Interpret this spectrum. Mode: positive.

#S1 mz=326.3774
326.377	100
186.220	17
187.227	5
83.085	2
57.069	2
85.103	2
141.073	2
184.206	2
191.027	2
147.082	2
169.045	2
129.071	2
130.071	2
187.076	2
Likely Didecyl-dimethylammonium, CCCCCCCCCC[N+](C)(C)CCCCCCCCCC or a close isomer (C22H48N, [M]+). Class: Organonitrogen compounds. A better scan would help confirm this. It comes off at 12.2 min.
Possible structures for C22H48N [M]+ (probability): Didecyl-dimethylammonium, CCCCCCCCCC[N+](C)(C)CCCCCCCCCC (84%); none of these (16%)
Peaks: 326.377 C22H48N+ precursor; 186.220 C12H28N+; 83.085 C6H11+; 57.069 C4H9+

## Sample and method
Organism: Pseudomonas aeruginosa
MS platform: impact
Study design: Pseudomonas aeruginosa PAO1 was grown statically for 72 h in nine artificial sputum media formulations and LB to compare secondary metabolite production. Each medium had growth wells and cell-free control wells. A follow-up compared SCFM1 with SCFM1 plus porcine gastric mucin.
Setting: static 24-well plate, 37 C
Time: 72 h
Porcine gastric mucin: none
Medium: SCFM1 artificial sputum medium
Strain: PAO1
Dataset: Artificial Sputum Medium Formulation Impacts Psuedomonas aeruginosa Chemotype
